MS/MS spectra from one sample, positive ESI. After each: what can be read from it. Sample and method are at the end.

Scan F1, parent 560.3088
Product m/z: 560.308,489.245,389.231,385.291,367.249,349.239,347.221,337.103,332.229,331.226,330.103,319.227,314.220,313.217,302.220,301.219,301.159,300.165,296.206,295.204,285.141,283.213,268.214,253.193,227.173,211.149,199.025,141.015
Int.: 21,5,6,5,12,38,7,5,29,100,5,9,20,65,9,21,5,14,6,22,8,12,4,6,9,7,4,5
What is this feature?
Tentative composition C27H46NO11+. Another ion of the same compound would help confirm this. Observed at 182 s.
Annotated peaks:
- 560.308 C27H46NO11+ precursor
- 489.245 C27H37O8+ (loss of H9NO3)
- 385.291 C22H41O5+
- 347.221 C21H31O4+
- 331.226 C21H31O3+
- 330.103 C10H20NO11+
- 319.227 C20H31O3+
- 301.159 C22H21O+
- 300.165 C11H26NO8+
- 295.204 C21H27O+
- 253.193 C19H25+
- 211.149 C16H19+

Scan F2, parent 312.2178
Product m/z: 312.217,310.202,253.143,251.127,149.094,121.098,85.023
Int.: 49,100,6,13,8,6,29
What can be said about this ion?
The ion is C17H30NO4+. Observed at 189 s.

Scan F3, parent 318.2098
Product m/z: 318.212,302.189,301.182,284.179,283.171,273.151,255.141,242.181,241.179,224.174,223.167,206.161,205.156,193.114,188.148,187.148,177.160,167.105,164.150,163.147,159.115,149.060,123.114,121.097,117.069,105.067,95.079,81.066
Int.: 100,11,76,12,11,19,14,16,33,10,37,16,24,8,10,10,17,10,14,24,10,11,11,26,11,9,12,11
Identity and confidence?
Tentative composition C16H32NO3S+. This spectrum alone may not be enough to confirm it. Observed at 185 s.
Annotated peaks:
- 318.212 C16H32NO3S+ precursor
- 301.182 C16H29O3S+ (loss of NH3)
- 283.171 C16H27O2S+ (loss of H2O + NH3)
- 273.151 C14H25O3S+ (loss of C2H7N)
- 255.141 C14H23O2S+ (loss of C2H9NO)
- 241.179 C14H25O3+ (loss of C2H7NS)
- 223.167 C14H23O2+ (loss of C2H9NOS)
- 205.156 C14H21O+
- 187.148 C14H19+
- 167.105 C10H15O2+
- 163.147 C12H19+
- 159.115 C12H15+
- 149.060 C9H9O2+
- 117.069 C9H9+

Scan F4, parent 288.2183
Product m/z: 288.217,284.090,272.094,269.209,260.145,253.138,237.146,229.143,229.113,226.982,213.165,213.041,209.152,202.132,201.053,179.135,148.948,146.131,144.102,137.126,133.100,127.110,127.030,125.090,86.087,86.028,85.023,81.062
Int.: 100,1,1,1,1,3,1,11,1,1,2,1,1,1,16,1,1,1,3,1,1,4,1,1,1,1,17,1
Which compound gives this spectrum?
Tentative composition C15H30NO4+. Observed at 188 s.

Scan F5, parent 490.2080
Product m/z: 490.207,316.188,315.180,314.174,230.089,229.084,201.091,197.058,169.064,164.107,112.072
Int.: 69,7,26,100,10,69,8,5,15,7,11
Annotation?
Ion C25H32NO9+, likely [M+H]+ of C25H31NO9; structure open. Observed at 189 s.
Annotated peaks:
- 490.207 C25H32NO9+ precursor
- 316.188 C19H26NO3+
- 314.174 C19H24NO3+
- 229.084 C14H13O3+
- 201.091 C13H13O2+
- 197.058 C13H9O2+
- 169.064 C12H9O+
- 164.107 C10H14NO+
Possible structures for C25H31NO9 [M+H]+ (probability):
- COc1cc(C=CC=CC=CC(=O)N2CCCCC2)ccc1OC1OC(C(=O)O)C(O)C(O)C1O (in silico) (12%)
- something else (88%)

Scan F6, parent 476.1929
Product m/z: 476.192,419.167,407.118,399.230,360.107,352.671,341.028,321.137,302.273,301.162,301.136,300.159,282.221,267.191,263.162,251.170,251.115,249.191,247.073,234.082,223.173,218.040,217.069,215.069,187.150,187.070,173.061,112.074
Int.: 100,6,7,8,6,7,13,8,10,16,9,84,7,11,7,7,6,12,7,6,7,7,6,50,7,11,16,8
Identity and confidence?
Tentative composition C24H30NO9+. A better scan would help confirm this. Observed at 186 s.
Annotated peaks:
- 476.192 C24H30NO9+ precursor
- 419.167 C22H27O8+ (loss of C2H3NO)
- 360.107 C18H18NO7+
- 300.159 C18H22NO3+
- 282.221 C20H28N+
- 263.162 C16H23O3+
- 247.073 C17H11O2+
- 217.069 C9H13O6+
- 215.069 C13H11O3+
- 112.074 C6H10NO+

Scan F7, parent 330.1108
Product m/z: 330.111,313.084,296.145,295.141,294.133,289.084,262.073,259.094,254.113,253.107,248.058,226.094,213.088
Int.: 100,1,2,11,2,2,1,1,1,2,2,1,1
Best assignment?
Tentative composition C16H17ClN5O+. Observed at 183 s.
Annotated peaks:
- 330.111 C16H17ClN5O+ precursor
- 313.084 C16H14ClN4O+ (loss of NH3)
- 294.133 C16H16N5O+ (loss of HCl)
- 289.084 C14H14ClN4O+ (loss of C2H3N)
- 262.073 C13H13ClN3O+ (loss of C3H4N2)
- 253.107 C14H13N4O+ (loss of C2H4ClN)
- 248.058 C12H11ClN3O+ (loss of C4H6N2)
- 226.094 C13H12N3O+

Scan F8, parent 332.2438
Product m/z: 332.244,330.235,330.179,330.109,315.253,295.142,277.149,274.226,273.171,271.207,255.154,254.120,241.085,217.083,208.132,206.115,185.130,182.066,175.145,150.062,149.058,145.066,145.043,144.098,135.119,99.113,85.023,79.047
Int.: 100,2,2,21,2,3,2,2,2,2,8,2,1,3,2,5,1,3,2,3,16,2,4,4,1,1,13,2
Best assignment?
Tentative composition C17H34NO5+. Another ion of the same compound would help confirm this. Observed at 189 s.

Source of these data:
Organism or sample type: Homo sapiens
MS platform: maXis
Clinical group: healthy
Material: urine
Project: DrugMetabolism
Tags: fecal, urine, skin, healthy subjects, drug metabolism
